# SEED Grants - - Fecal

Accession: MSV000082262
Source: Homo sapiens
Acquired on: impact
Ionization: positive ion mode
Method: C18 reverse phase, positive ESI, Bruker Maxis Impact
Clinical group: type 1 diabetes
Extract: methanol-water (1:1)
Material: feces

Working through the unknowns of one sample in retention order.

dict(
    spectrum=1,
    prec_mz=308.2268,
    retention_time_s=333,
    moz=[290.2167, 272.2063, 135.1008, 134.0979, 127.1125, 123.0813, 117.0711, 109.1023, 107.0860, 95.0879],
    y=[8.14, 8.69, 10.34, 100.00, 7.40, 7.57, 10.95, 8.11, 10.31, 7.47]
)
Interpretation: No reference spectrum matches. No confident formula. Low-mass fragments fit 107.0860 C8H11+.

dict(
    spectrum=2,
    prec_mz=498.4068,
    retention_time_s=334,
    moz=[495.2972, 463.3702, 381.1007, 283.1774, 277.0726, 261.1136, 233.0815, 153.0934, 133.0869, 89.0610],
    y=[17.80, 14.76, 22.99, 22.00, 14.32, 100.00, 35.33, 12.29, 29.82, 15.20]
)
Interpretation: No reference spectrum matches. No confident formula. Neutral losses: H2O + NH3 to 463.3702. Low-mass fragments fit 89.0610 C4H9O2+.

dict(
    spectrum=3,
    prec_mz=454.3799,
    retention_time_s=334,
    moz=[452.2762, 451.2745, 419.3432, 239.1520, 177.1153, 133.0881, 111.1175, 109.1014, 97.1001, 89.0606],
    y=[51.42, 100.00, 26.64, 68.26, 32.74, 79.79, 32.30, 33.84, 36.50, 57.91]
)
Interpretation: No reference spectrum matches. No confident formula. Neutral losses: H2O + NH3 to 419.3432. Low-mass fragments fit 111.1175 C8H15+, 109.1014 C8H13+, 97.1001 C7H13+, 89.0606 C4H9O2+.

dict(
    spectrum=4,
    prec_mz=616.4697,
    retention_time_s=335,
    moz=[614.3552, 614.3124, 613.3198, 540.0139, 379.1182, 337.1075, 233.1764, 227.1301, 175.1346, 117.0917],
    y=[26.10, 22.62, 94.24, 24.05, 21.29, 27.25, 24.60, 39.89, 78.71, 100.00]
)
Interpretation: Best ion formula, uncertain: C30H66NO11+. The call may need more than this one scan.
Peaks: 117.0917: C6H13O2+

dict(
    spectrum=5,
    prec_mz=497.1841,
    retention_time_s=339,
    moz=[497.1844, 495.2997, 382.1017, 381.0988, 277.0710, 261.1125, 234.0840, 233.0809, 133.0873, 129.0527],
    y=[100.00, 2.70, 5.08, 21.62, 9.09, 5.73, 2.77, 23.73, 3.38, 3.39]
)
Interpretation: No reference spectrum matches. No confident formula.

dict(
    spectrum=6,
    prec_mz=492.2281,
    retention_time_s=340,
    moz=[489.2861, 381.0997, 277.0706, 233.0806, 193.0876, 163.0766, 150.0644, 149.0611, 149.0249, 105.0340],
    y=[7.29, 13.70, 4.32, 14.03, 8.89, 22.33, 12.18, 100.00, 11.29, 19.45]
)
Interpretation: Likely formula C25H30O9 ([M+NH4]+, ion C25H34NO9+). This ion alone may not settle the call.
Peaks: 105.0340: C7H5O+; 149.0611: C9H9O2+; 163.0766: C10H11O2+; 233.0806: C13H13O4+; 277.0706: C14H13O6+

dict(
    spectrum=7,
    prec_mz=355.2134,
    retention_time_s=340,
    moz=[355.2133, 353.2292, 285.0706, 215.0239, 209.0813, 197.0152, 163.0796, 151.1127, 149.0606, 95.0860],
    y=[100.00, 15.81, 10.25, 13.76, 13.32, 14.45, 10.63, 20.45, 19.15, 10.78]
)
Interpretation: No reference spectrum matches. No confident formula. Low-mass fragments fit 95.0860 C7H11+.

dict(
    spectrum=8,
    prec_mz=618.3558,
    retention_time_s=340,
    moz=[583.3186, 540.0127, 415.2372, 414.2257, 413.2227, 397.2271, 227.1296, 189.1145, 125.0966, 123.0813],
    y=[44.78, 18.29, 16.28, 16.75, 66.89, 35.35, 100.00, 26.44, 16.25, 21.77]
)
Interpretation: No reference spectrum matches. Tentative formulas, best first: C34H53NO7P+, score 0.09. Neutral losses: H2O + NH3 to 583.3186.
